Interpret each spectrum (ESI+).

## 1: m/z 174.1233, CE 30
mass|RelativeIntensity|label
57.0342|2.5|C3H5O+ (C4H11N3O lost)
60.0563|2.9|
70.0657|5.3|C4H8N+ (C3H8N2O2 lost)
71.0608|2.8|C3H7N2+ (C4H9NO2 lost)
72.0812|2.2|C4H10N+ (C3H6N2O2 lost)
86.0603|2.1|C4H8NO+ (C3H8N2O lost)
86.0968|5.7|C5H12N+ (C2H4N2O2 lost)
87.0443|4.8|C4H7O2+ (C3H9N3 lost)
104.0709|3.0|C4H10NO2+ (C3H6N2 lost)
112.0755|2.3|C6H10NO+ (CH6N2O lost)
114.0551|3.0|C5H8NO2+ (C2H8N2 lost)
116.0705|5.1|C5H10NO2+ (C2H6N2 lost)
128.0705|4.8|C6H10NO2+ (CH6N2 lost)
128.1067|6.5|
132.0803|2.6|
144.9656|2.2|
145.0971|1.9|C6H13N2O2+ (CH3N lost)
146.0596|2.3|
146.0812|3.4|
148.9774|2.5|
151.9370|2.8|
174.1241|100.0|C7H16N3O2+ precursor
ID: Tentative composition C7H16N3O2+. RT 131 s.

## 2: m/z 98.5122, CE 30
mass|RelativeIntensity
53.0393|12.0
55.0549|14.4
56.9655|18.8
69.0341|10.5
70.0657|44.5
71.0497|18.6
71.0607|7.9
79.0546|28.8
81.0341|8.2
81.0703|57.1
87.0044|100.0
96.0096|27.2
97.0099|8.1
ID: Unknown. The spectrum may be mixed. RT 131 s.

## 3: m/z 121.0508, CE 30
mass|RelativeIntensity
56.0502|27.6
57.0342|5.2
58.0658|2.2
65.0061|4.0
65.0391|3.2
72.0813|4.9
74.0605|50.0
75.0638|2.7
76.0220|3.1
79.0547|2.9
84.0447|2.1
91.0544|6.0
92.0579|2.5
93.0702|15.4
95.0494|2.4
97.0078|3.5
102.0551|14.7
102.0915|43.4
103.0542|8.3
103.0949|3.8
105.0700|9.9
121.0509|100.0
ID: Tentative composition C5H5N4+. This spectrum alone may not be enough to confirm it. The spectrum may be mixed. RT 132 s.

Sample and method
Species: Mus musculus
Mass spectrometer: Thermo Q Exactive Orbitrap
Strain: C57BL/6
Treatment: unilateral ischemia-reperfusion (UIR)
Method: positive mode
Material: kidney
Time: day 21 after surgery
Sample: surgery: UIR
Project: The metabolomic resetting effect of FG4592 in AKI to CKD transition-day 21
